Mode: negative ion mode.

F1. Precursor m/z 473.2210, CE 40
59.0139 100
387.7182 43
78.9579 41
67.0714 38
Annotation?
Best ion formula, uncertain: C27H29N4O4-. Much of the strong signal is not assigned to this ion. It comes off at 12.9 min.

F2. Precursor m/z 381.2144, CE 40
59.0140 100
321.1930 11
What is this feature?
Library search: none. Tentative formulas, best first: C17H33O9- (score 0.75, explains 79%). If C17H33O9-: assigned ions: 321.1930 C15H29O7-, 59.0140 C2H3O2-. Mass differences fit C2H4O2 to 321.1930. It comes off at 13.0 min.

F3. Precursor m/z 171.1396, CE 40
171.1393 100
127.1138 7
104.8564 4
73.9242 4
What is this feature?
C10H19O2-; most likely C10H20O2 as [M-H]-. No structure assigned. The spectrum may be mixed. It comes off at 13.0 min.

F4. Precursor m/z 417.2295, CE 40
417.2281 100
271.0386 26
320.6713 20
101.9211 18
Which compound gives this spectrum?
Best ion formula, uncertain: C24H33O6-. It comes off at 12.9 min.

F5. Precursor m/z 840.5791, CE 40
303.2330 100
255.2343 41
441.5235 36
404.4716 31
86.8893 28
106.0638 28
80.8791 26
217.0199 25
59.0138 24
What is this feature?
Main product ions: 303.2330 C20H31O2-, 255.2343 C16H31O2-, 59.0138 C2H3O2-. Best ion formula, uncertain: C46H83NO10P-. It comes off at 12.9 min.

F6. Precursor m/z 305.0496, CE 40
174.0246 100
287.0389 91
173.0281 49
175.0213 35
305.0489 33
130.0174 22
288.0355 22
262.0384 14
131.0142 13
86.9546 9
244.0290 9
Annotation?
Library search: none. Tentative formulas, best first: C18H10ClN2O- (score 0.70, explains 63%). Top candidate: [M-H]- of C18H11ClN2O. Mass differences fit H2O to 287.0389. It comes off at 13.0 min.

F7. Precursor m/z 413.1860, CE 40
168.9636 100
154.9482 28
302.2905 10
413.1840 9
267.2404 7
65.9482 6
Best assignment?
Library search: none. Tentative formulas, best first: C17H33O9S- (score 0.10, explains 43%). It comes off at 13.0 min.

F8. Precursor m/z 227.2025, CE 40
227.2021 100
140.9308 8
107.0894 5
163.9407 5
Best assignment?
Best ion formula, uncertain: C14H27O2-. It comes off at 13.0 min.

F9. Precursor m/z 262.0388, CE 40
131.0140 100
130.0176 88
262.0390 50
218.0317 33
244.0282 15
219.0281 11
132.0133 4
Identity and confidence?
Reads as metal adduct ion. It comes off at 13.0 min.

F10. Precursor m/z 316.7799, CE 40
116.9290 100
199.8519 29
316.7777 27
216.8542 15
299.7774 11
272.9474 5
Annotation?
Reads as inorganic or metal-containing ion. It comes off at 13.0 min.

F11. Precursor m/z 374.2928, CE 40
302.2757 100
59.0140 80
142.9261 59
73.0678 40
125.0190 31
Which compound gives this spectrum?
Composition C20H40NO5-; not identified further. This scan alone may not settle the call. Much of the strong signal is not assigned to this ion. It comes off at 13.0 min.

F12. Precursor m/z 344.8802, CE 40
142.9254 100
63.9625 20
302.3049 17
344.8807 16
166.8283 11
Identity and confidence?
Reads as inorganic or metal-containing ion. The spectrum may be mixed. It comes off at 12.9 min.

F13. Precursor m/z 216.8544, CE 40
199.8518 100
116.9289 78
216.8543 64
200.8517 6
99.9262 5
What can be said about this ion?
Reads as inorganic or metal-containing ion. It comes off at 13.0 min.

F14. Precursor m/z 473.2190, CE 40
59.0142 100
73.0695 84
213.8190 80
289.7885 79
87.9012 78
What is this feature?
Best ion formula, uncertain: C26H33O8-. Much of the strong signal is not assigned to this ion. It comes off at 13.0 min.

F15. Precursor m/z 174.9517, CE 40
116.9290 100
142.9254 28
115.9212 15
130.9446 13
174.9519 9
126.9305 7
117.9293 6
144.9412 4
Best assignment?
Reads as inorganic or metal-containing ion. It comes off at 12.9 min.

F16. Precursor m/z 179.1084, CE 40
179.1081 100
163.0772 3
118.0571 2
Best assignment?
Composition C11H15O2-; not identified further. This scan alone may not settle the call. It comes off at 13.0 min.

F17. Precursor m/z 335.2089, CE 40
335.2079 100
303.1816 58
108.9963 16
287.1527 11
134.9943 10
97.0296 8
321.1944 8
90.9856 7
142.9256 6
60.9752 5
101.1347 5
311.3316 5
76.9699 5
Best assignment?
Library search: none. Tentative formulas, best first: C16H31O7- (score 0.45, explains 36%). Mass differences fit CH4O to 303.1816. It comes off at 13.0 min.

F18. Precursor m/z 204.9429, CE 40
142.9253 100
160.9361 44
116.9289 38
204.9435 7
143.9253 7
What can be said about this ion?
Reads as inorganic or metal-containing ion. It comes off at 12.9 min.

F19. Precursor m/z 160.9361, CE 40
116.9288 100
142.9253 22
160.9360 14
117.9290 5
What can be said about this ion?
Reads as inorganic or metal-containing ion. It comes off at 13.0 min.

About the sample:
MS platform: Thermo Q Exactive HF hybrid Orbitrap
Preparation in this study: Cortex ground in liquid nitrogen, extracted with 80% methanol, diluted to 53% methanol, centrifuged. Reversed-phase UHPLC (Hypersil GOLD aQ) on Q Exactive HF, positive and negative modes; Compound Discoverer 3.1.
Run type: pooled QC
Run details: material: Brain cortex; chromatography: Reversed phase; Thermo Hypersil GOLD aQ (100 x 2.1mm,1.9um)
Project: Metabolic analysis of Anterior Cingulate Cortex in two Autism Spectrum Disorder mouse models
